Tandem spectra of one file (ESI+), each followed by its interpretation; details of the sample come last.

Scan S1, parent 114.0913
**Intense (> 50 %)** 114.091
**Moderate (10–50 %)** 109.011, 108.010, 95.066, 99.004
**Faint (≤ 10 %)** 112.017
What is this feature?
Ion formula C6H12NO+; adduct and structure open. RT = 494 s

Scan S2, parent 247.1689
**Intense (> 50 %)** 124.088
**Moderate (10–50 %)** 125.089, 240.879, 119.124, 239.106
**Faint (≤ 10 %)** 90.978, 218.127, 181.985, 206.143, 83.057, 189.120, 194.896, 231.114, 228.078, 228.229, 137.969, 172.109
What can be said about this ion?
Ion formula C12H19N6+; adduct and structure open. A better scan would help confirm this. RT = 503 s.
Peaks:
- 124.088 C6H10N3+ (C6H9N3 lost)

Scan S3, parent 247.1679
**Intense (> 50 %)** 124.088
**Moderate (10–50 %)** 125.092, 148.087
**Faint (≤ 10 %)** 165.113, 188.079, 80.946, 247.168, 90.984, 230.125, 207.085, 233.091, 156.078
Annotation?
Ion formula probably C12H19N6+. A better scan would help confirm this. RT = 595 s.
Peaks:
- 124.088 C6H10N3+ (C6H9N3 lost)
- 148.087 C8H10N3+ (C4H9N3 lost)
- 165.113 C8H13N4+ (C4H6N2 lost)
- 247.168 C12H19N6+ precursor

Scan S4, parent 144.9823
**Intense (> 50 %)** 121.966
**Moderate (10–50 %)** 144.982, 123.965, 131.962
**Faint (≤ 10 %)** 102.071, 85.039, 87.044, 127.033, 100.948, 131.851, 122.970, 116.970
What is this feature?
Likely inorganic or metal-containing ion. RT = 560 s

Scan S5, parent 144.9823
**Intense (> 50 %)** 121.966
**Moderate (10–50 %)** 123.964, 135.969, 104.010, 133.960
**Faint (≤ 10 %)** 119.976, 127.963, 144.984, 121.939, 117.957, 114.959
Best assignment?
Likely inorganic or metal-containing ion. RT = 432 s

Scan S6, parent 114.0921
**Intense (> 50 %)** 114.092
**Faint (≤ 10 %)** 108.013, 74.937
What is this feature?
Ion formula C6H12NO+; adduct and structure open. A better scan would help confirm this. RT = 533 s

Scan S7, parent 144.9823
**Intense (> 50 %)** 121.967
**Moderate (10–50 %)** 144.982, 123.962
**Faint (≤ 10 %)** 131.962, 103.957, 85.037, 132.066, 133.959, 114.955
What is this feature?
Likely inorganic or metal-containing ion. RT = 594 s

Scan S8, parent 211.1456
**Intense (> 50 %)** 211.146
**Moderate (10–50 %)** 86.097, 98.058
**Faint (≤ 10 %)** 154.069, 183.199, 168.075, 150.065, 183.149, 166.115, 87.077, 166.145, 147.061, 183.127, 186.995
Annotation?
C11H19N2O2+; most likely C11H18N2O2 as [M+H]+. No structure assigned. Class: Carboxylic acids and derivatives. A better scan would help confirm this. RT = 498 s.
Candidates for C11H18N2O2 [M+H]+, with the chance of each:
- 47% Cyclo(proline-leucine), CC(C)CC1NC(=O)C2CCCN2C1=O
- 6% CCCCC1NC(=O)C2CCCN2C1=O
- 47% none of these
Peaks:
- 86.097 C5H12N+ (C6H7NO2 lost)
- 98.058 C5H8NO+ (C6H11NO lost)
- 183.149 C10H19N2O+ (CO lost)
- 211.146 C11H19N2O2+ precursor

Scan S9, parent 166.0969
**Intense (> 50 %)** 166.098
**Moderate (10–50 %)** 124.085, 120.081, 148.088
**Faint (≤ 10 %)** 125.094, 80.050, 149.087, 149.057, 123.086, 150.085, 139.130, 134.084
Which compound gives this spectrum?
Ion formula C8H12N3O+; adduct and structure open. A better scan would help confirm this. RT = 516 s

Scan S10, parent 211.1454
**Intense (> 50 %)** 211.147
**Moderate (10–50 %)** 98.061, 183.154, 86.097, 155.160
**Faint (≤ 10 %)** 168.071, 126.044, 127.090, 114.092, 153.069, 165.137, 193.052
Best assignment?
Fragments with one fitting formula: 98.061 C5H8NO+, 86.097 C5H12N+. RT = 530 s

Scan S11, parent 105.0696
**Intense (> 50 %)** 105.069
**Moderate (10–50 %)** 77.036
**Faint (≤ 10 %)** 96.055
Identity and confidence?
Ion formula C8H9+; adduct and structure open. A better scan would help confirm this. RT = 520 s

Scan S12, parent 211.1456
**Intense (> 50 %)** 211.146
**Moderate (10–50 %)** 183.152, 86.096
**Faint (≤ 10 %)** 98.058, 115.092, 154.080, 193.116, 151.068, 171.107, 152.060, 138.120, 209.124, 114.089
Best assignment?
C11H19N2O2+; most likely C11H18N2O2 as [M+H]+. No structure assigned. RT = 434 s

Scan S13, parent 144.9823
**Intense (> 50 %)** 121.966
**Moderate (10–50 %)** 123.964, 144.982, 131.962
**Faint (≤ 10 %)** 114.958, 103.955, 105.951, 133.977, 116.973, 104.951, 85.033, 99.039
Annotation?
Likely inorganic or metal-containing ion. RT = 528 s

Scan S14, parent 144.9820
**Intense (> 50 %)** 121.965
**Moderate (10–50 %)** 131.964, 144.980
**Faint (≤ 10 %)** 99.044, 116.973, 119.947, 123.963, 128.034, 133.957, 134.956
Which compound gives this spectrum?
Likely inorganic or metal-containing ion. RT = 495 s

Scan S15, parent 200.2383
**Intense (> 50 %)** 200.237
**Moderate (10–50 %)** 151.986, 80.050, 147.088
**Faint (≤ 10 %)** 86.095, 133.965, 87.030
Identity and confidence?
Ion formula probably C13H30N+. A better scan would help confirm this. RT = 558 s

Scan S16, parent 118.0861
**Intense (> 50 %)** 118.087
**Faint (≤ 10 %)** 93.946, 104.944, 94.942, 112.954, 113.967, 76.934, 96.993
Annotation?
Ion formula probably C5H12NO2+. A better scan would help confirm this. RT = 453 s

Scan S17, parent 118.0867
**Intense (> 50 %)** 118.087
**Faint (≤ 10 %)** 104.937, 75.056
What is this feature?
Ion formula probably C5H12NO2+. A better scan would help confirm this. RT = 557 s

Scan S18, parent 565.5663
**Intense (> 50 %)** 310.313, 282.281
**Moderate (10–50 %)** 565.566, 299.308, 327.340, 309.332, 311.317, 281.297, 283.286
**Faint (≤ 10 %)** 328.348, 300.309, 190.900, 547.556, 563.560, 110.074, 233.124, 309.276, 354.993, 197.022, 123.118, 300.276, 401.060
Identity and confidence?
Likely N-[2-(hexadecanoylamino)ethyl]octadecanamide, CCCCCCCCCCCCCCCCCC(=O)NCCNC(=O)CCCCCCCCCCCCCCC or a close isomer (C36H72N2O2, [M+H]+). RT = 575 s.
Candidates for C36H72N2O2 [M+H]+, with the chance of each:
- 72% N-[2-(hexadecanoylamino)ethyl]octadecanamide, CCCCCCCCCCCCCCCCCC(=O)NCCNC(=O)CCCCCCCCCCCCCCC
- 28% none of these
Peaks:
- 281.297 C18H37N2+
- 282.281 C18H36NO+
- 299.308 C18H39N2O+
- 310.313 C20H40NO+
- 327.340 C20H43N2O+

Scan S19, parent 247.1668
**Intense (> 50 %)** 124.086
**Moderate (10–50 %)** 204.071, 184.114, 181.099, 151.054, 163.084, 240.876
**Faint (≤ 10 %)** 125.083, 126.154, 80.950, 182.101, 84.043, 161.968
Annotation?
Ion formula probably C12H19N6+. A better scan would help confirm this. RT = 526 s.
Peaks:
- 124.086 C6H10N3+ (C6H9N3 lost)
- 125.083 C5H9N4+ (C7H10N2 lost)

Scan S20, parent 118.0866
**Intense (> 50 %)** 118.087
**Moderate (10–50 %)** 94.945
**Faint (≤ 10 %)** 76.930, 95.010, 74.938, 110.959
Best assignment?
Ion formula probably C5H12NO2+. RT = 518 s

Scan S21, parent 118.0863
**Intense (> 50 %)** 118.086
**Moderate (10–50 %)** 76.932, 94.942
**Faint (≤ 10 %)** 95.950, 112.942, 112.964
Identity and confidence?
Ion formula probably C5H12NO2+. RT = 486 s

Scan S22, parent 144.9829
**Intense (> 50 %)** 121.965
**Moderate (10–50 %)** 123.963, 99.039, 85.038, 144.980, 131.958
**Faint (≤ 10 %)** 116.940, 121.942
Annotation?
Ion formula probably C5H2N2NaS+. A better scan would help confirm this. Some main peaks are unassigned, so the spectrum may be mixed. RT = 464 s

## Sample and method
Study organism: Escherichia coli
MS platform: maXis 4G
Preparation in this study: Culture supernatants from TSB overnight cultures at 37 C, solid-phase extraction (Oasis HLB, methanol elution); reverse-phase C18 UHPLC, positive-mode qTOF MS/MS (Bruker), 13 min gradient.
Medium: tryptic soy broth
Extract: solid-phase extraction, methanol eluate
Material: culture supernatant
Study: AMG Bloom Attack
Tags: bacteria, cultures, bloom
